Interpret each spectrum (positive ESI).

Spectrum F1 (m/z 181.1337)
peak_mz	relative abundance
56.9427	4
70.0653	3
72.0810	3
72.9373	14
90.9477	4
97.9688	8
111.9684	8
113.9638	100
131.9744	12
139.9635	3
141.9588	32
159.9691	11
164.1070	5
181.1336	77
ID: Tentative composition C10H17N2O+. This spectrum alone may not be enough to confirm it. Some main peaks are unassigned, so the spectrum may be mixed. tR 1.7 min.

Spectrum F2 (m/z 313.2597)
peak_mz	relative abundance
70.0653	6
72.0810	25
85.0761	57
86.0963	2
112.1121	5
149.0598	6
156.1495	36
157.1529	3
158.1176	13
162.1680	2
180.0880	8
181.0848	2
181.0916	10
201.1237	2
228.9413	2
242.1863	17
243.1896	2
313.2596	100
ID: Low-mass fragments fit 158.1176 C8H16NO2+, 156.1495 C8H18N3+, 112.1121 C7H14N+, 85.0761 C4H9N2+, 72.0810 C4H10N+, 70.0653 C4H8N+. Tentative formulas, best first: C16H33N4O2+ 0.24. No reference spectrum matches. tR 0.6 min.

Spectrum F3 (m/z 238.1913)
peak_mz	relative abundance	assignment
72.0810	2	C4H10N+ (loss of C9H14N2O)
84.0808	5	C5H10N+ (loss of C8H14N2O)
86.0965	3	C5H12N+ (loss of C8H12N2O)
89.0597	2
98.0964	3	C6H12N+ (loss of C7H12N2O)
112.1120	3	C7H14N+ (loss of C6H10N2O)
133.0858	2
136.0759	6	C8H10NO+ (loss of C5H14N2)
164.1069	4	C10H14NO+ (loss of C3H10N2)
165.0543	2
180.1257	11	C10H16N2O+•
181.1337	4	C10H17N2O+ (loss of C3H7N)
182.0812	2
191.0376	2
193.0974	2
221.1650	2	C13H21N2O+ (loss of NH3)
222.0432	2
238.1912	100	precursor
ID: Tentative composition C13H24N3O+. tR 0.5 min.

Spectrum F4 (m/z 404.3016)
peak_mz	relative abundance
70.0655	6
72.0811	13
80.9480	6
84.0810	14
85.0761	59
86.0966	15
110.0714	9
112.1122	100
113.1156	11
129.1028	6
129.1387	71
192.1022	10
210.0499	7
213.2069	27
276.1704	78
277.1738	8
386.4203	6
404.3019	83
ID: Low-mass fragments fit 129.1387 C7H17N2+, 129.1028 C6H13N2O+, 112.1122 C7H14N+, 110.0714 C5H8N3+, 86.0966 C5H12N+, 85.0761 C4H9N2+, 84.0810 C5H10N+, 72.0811 C4H10N+, 70.0655 C4H8N+. Tentative formulas, best first: C22H38N5O2+ 0.15. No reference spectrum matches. tR 0.5 min.

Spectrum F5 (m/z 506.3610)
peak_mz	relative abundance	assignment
60.0812	11	C3H10N+
80.9477	7
86.0964	47	C5H12N+
90.9766	13
91.8895	8
104.1070	100	C5H14NO+
125.0000	20	C2H6O4P+
181.0259	12	C5H10O5P+
184.0733	25	C5H15NO4P+
240.0986	9
246.0729	8
257.7597	7
351.0888	7
363.1594	8
430.7533	7
467.7568	8
492.0103	7
506.3600	15	precursor
ID: Ion C26H53NO6P+, likely [M+H]+ of C26H52NO6P; structure open. Likely class: Glycerophospholipids. tR 5.6 min.

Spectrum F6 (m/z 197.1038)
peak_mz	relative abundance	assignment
59.0608	24	C2H7N2+ (loss of C6H6N2O2)
85.0760	34	C4H9N2+ (loss of C4H4N2O2)
110.0713	100	C5H8N3+ (loss of C3H5NO2)
111.0916	20	C6H11N2+ (loss of C2H2N2O2)
112.0869	32	C5H10N3+ (loss of C3H3NO2)
113.0822	54	C4H9N4+ (loss of C4H4O2)
117.0323	17
137.0824	78	C6H9N4+ (loss of C2H4O2)
138.1029	34	C7H12N3+ (loss of CHNO2)
151.0979	69	C7H11N4+ (loss of CH2O2)
153.1132	37	C7H13N4+ (loss of CO2)
153.1386	29
155.0677	16
155.0929	79	C6H11N4O+ (loss of C2H2O)
158.0585	19
179.0928	66	C8H11N4O+ (loss of H2O)
179.1291	23
197.1040	17	precursor
ID: Tentative composition C8H13N4O2+. tR 7.6 min.

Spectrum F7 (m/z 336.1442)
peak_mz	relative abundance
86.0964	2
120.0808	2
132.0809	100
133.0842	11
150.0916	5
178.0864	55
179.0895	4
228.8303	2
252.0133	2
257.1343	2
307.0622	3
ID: Low-mass fragments fit 150.0916 C9H12NO+, 132.0809 C9H10N+. Formula: undetermined. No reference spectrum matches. tR 2.2 min.

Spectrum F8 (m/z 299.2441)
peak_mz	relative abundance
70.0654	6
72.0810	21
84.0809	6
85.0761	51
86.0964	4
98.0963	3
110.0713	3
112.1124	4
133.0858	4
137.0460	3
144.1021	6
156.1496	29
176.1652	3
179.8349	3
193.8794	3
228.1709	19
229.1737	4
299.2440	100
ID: Low-mass fragments fit 156.1496 C8H18N3+, 144.1021 C7H14NO2+, 112.1124 C7H14N+, 110.0713 C5H8N3+, 98.0963 C6H12N+, 86.0964 C5H12N+, 85.0761 C4H9N2+, 84.0809 C5H10N+, 72.0810 C4H10N+, 70.0654 C4H8N+. Tentative formulas, best first: C15H31N4O2+ 0.30. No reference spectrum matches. tR 0.4 min.

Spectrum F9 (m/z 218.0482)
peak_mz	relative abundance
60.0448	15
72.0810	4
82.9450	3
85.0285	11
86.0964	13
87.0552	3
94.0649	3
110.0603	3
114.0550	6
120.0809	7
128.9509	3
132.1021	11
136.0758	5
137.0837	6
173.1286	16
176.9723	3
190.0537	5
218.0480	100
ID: Precursor loses CO to 190.0537. Low-mass fragments fit 136.0758 C8H10NO+, 120.0809 C8H10N+, 114.0550 C5H8NO2+, 110.0603 C6H8NO+, 94.0649 C6H8N+, 85.0285 C4H5O2+, 72.0810 C4H10N+, 60.0448 C2H6NO+. Possible markers: 136.0758 (tyrosine immonium), 120.0809 (phenylalanine immonium). Formula: undetermined. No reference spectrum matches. tR 0.5 min.

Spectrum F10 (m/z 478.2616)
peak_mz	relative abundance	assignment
121.0648	9	C8H9O+
121.1011	6	C9H13+
126.0221	100	C2H8NO3S+
133.1013	6	C10H13+
145.1014	13	C11H13+
159.1169	13	C12H15+
197.1332	12	C15H17+
199.1484	15	C15H19+
212.1073	6	C14H14NO+
213.1643	16	C16H21+
227.1799	9	C17H23+
253.1949	20	C19H25+
307.2422	25	C23H31+ (loss of C3H9NO5S)
308.2456	10
335.2365	12	C24H31O+ (loss of C2H9NO4S)
342.0928	6
460.2505	6	C26H38NO4S+ (loss of H2O)
478.2616	19	precursor
ID: Ion C26H40NO5S+, likely [M+H-2H2O]+ of C26H43NO7S; structure open. Likely class: Steroids and steroid derivatives. tR 3.4 min.
Possible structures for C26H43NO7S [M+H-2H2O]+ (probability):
- 0.10 CC(CC(O)C(=O)NCCS(=O)(=O)O)C1C=CC2C3C(O)CC4CC(O)CCC4(C)C3CCC12C (in silico)
- 0.90 something else

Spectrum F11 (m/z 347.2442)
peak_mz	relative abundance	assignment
53.0400	4
53.0521	3
72.0810	34	C4H10N+
85.0761	84	C4H9N2+
102.0915	6	C5H12NO+
146.0967	10	C10H12N+
156.1496	49	C8H18N3+ (loss of C11H13NO2)
157.1527	5
192.1021	20	C11H14NO2+ (loss of C8H17N3)
276.1705	24	C15H22N3O2+ (loss of C4H9N)
311.6772	5
347.2442	100	precursor
ID: Tentative composition C19H31N4O2+. tR 1.2 min.

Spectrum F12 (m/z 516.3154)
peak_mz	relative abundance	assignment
60.0448	5	C2H6NO+
70.0654	21	C4H8N+
72.0811	6	C4H10N+
86.0965	100	C5H12N+
87.0997	4
112.0869	8	C5H10N3+
115.0866	6	C5H11N2O+
143.1181	6	C7H15N2O+
175.1192	11	C6H15N4O2+
197.1286	6	C10H17N2O2+
225.1232	8	C11H17N2O3+
253.1655	8
257.1609	13	C11H21N4O3+
271.1767	6	C12H23N4O3+
399.2342	4
417.2455	26	C17H33N6O6+ (loss of C5H9NO)
418.2471	6
516.3150	34	precursor
ID: Ion C22H42N7O7+, likely [M+H]+ of C22H41N7O7; structure open. tR 2.6 min.

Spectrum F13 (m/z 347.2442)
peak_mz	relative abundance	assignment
72.0810	30	C4H10N+
73.0844	3
80.9480	6
84.9109	3
85.0761	79	C4H9N2+
119.8494	3
132.0857	3
146.0968	7	C10H12N+
156.1495	36	C8H18N3+ (loss of C11H13NO2)
177.1967	3
186.1230	3	C8H16N3O2+ (loss of C11H15N)
192.1021	17	C11H14NO2+ (loss of C8H17N3)
276.1709	28	C15H22N3O2+ (loss of C4H9N)
277.1738	4
282.8638	3
284.9740	3
286.1884	3
347.2441	100	precursor
ID: Tentative composition C19H31N4O2+. tR 2.1 min.

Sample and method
Species: Mus sp.
Instrument: Q Exactive
Dataset: Mice GI lumen contents
Accession: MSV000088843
